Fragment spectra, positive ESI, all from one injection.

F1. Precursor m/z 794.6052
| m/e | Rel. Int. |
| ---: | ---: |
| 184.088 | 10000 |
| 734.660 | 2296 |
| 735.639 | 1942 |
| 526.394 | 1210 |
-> Best ion formula, uncertain: C46H85NO7P+. This scan alone may not settle the call. (p = 0.83). Eluted at 21.7 min.

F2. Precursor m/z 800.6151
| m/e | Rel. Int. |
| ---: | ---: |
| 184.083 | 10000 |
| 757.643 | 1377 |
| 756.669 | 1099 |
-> Best ion formula, uncertain: C45H87NO8P+. This scan alone may not settle the call. Eluted at 21.7 min.

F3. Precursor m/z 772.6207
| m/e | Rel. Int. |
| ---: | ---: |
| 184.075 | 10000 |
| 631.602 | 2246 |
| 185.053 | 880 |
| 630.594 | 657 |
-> Precursor loses C2H8NO4P to 631.602. Best ion formula, uncertain: C44H87NO7P+. This scan alone may not settle the call. (p = 0.83). Eluted at 21.8 min.

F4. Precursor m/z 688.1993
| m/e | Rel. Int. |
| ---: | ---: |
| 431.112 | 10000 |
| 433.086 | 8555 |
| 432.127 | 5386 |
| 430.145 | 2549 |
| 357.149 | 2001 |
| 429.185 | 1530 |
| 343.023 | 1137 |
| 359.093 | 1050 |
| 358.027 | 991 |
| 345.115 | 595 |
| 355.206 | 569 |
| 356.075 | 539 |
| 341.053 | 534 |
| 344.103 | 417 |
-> Ranked ion formulas (unconfirmed): C34H35NNaO13+ (score 0.13, explains 93%). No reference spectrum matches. Eluted at 21.8 min.

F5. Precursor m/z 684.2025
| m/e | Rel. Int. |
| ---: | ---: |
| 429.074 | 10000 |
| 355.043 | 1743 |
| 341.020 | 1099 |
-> Reads as siloxane background ion. This scan alone may not settle the call. (p = 0.93). Eluted at 21.9 min.

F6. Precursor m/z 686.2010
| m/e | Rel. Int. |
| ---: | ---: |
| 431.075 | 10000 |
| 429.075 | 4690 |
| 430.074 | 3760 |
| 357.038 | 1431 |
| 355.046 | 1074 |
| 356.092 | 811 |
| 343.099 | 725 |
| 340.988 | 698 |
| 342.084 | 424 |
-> Reads as siloxane background ion. This scan alone may not settle the call. (p = 0.93). Eluted at 21.9 min.

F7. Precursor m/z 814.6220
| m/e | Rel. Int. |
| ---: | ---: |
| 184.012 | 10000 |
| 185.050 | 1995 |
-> Composition C46H87NO8P+; not identified further. What was isolated is the M+2 isotope of that ion. Eluted at 21.9 min.

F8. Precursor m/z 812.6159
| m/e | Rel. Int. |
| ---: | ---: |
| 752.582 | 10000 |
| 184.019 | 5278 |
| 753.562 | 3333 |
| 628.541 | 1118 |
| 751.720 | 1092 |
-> Composition C46H87NO8P+; not identified further. This scan alone may not settle the call. Much of the strong signal is not assigned to this ion. Eluted at 22.1 min.

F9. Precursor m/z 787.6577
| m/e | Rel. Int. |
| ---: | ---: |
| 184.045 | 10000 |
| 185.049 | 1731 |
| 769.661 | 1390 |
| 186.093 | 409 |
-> Best ion formula, uncertain: C45H90N2O6P+. What was isolated is the M+2 isotope of that ion. Eluted at 22.1 min.

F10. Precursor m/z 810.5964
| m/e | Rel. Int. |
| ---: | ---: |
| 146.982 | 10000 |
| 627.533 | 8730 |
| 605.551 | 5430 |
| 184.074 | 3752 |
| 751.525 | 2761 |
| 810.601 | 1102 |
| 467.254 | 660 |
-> Precursor loses C3H9N to 751.525. Best ion formula, uncertain: C44H86NNaO8P+. This scan alone may not settle the call. (p = 0.86). Eluted at 22.1 min.

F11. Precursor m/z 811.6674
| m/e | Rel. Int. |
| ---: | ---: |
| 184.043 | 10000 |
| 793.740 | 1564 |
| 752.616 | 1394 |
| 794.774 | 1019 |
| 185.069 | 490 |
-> Best ion formula, uncertain: C45H93N2NaO6P+. This scan alone may not settle the call. (p = 0.66). Eluted at 22.2 min.

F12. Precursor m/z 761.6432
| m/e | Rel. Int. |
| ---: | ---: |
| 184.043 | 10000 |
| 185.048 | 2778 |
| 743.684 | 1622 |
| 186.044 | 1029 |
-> Tentatively the lipid SM 38:1;O2 (C43H87N2O6P, [M+H]+). What was isolated is the M+2 isotope of that ion. (p = 0.58). Eluted at 22.3 min.

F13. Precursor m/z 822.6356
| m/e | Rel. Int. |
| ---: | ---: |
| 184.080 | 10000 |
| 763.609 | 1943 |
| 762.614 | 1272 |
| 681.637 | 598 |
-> Precursor loses C2H4O2 to 762.614. Best ion formula, uncertain: C48H89NO7P+. This scan alone may not settle the call. Much of the strong signal is not assigned to this ion. Eluted at 22.4 min.

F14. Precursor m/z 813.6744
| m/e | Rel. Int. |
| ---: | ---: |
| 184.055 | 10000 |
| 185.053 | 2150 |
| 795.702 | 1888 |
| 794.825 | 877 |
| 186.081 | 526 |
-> Best ion formula, uncertain: C47H92N2O6P+. What was isolated is the M+2 isotope of that ion. Eluted at 22.4 min.

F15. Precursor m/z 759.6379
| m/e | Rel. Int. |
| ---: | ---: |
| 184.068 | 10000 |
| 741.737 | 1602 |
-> Composition C43H88N2O6P+; not identified further. This scan alone may not settle the call. Eluted at 22.4 min.

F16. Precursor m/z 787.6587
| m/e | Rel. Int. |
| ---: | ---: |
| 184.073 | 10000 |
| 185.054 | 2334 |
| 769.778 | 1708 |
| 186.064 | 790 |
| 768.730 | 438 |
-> Tentatively the lipid SM 40:2;O2 (C45H89N2O6P, [M+H]+). What was isolated is the M+2 isotope of that ion. (p = 0.56). Eluted at 22.4 min.

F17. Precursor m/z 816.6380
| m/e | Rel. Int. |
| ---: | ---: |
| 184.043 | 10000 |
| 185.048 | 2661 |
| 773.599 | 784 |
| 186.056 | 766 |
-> Best ion formula, uncertain: C46H89NO8P+. What was isolated is the M+2 isotope of that ion. (p = 0.65). Eluted at 22.5 min.

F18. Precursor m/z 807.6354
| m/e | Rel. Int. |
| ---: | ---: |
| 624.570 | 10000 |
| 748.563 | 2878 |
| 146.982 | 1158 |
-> Precursor loses C3H9N to 748.563. Tentatively the lipid SM 40:2;O2 (C45H89N2O6P, [M+Na]+). (p = 0.51). Eluted at 22.5 min.

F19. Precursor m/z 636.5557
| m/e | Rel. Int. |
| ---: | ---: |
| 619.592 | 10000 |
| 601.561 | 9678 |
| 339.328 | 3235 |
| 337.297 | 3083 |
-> Best ion formula, uncertain: C39H74NO5+. This scan alone may not settle the call. Much of the strong signal is not assigned to this ion. Eluted at 22.5 min.

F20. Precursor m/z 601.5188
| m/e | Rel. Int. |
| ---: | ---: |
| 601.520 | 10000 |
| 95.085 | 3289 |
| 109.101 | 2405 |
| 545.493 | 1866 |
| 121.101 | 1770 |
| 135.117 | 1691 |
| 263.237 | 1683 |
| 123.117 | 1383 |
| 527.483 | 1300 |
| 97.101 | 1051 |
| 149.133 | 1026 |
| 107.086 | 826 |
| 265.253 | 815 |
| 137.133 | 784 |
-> Best ion formula, uncertain: C39H69O4+. (p = 0.85). Eluted at 22.6 min.

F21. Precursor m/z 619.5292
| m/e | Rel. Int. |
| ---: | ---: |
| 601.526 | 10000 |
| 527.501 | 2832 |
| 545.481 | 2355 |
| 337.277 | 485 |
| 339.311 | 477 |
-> Composition C39H71O5+; not identified further. This scan alone may not settle the call. Eluted at 22.6 min.

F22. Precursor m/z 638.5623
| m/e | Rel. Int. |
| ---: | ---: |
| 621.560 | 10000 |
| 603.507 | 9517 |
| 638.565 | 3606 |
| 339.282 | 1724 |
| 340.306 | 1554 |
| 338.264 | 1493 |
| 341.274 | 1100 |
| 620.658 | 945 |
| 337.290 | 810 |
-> Best ion formula, uncertain: C39H74NO5+. What was isolated is the M+2 isotope of that ion. Eluted at 22.6 min.

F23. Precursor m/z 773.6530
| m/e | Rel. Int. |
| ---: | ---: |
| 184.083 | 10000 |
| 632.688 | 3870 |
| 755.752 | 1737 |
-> Best ion formula, uncertain: C44H90N2O6P+. This scan alone may not settle the call. Eluted at 22.6 min.

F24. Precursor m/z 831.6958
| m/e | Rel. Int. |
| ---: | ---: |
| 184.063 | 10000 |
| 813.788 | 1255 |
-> Best ion formula, uncertain: C47H96N2O7P+. This ion alone may not settle the call. (p = 0.65). Eluted at 22.7 min.

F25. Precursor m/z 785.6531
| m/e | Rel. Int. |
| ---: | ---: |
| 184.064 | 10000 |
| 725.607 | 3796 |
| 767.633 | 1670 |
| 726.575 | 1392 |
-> Probably SM 40:2;O2, C45H89N2O6P, as [M+H]+. (p = 0.84). Eluted at 22.7 min.

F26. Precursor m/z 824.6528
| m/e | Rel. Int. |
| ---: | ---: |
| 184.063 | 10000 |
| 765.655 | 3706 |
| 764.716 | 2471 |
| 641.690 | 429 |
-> Best ion formula, uncertain: C48H91NO7P+. This scan alone may not settle the call. Eluted at 22.7 min.

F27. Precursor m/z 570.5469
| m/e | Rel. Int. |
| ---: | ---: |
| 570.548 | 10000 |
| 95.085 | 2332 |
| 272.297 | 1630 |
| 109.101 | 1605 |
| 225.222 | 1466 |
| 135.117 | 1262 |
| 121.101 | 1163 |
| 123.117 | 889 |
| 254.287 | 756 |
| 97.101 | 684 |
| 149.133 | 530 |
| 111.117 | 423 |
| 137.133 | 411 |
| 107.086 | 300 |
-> Best ion formula, uncertain: C35H72NO4+. This scan alone may not settle the call. (p = 0.70). Eluted at 22.8 min.

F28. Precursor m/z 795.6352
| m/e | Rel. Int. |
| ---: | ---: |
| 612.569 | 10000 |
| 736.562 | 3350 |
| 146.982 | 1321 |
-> Precursor loses C3H9N to 736.562. Likely formula C44H89N2O6P ([M+Na]+, ion C44H89N2NaO6P+). (p = 0.76). Eluted at 22.8 min.

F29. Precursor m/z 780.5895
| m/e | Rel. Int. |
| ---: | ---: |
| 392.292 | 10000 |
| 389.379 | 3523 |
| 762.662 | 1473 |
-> Likely formula C45H82NO7P ([M+H]+, ion C45H83NO7P+). (p = 0.87). Eluted at 22.8 min.

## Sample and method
Organism or sample type: Homo sapiens
MS platform: LTQ Velos ETD
Sample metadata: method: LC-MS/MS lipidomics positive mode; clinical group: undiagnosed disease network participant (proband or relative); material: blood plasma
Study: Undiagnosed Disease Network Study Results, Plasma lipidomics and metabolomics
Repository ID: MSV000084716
